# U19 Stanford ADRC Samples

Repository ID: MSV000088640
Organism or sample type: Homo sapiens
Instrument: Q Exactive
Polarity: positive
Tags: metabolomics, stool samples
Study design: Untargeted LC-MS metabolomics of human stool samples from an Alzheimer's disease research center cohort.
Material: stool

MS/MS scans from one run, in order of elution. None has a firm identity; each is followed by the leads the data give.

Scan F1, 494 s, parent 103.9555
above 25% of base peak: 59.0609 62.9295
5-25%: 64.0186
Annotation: Unknown.

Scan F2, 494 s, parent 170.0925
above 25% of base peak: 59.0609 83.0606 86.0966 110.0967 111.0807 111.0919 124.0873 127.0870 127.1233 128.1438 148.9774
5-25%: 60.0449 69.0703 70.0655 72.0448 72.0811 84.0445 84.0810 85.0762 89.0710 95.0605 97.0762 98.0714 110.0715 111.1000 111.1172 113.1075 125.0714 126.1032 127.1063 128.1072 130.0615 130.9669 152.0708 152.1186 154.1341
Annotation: Composition C7H12N3O2+; not identified further. This scan alone may not settle the call. (p = 0.92).
Peaks: 59.0609: C2H7N2+; 60.0449: C2H6NO+; 69.0703: C5H9+; 70.0655: C4H8N+; 72.0448: C3H6NO+ (loss of C4H6N2O); 72.0811: C4H10N+ (loss of C3H2N2O2); 83.0606: C4H7N2+ (loss of C3H5NO2); 84.0445: C4H6NO+ (loss of C3H6N2O); 84.0810: C5H10N+ (loss of C2H2N2O2); 85.0762: C4H9N2+ (loss of C3H3NO2); 86.0966: C5H12N+ (loss of C2N2O2); 89.0710: C3H9N2O+ (loss of C4H3NO); 95.0605: C5H7N2+ (loss of C2H5NO2); 97.0762: C5H9N2+ (loss of C2H3NO2); 98.0714: C4H8N3+ (loss of C3H4O2); 110.0715: C5H8N3+ (loss of C2H4O2); 111.0919: C6H11N2+ (loss of CHNO2); 124.0873: C6H10N3+ (loss of CH2O2); 125.0714: C6H9N2O+ (loss of CH3NO); 126.1032: C6H12N3+ (loss of CO2); 127.0870: C6H11N2O+ (loss of HNCO); 130.0615: C4H8N3O2+ (loss of C3H4)

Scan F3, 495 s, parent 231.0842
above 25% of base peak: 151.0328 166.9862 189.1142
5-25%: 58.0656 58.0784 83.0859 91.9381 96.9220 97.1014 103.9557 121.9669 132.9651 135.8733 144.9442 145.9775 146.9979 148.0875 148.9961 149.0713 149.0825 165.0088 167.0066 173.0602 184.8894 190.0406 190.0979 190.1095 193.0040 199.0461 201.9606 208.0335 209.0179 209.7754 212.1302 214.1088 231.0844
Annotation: Low-mass fragments fit 149.0825 C7H9N4+, 148.0875 C8H10N3+, 58.0656 C3H8N+.
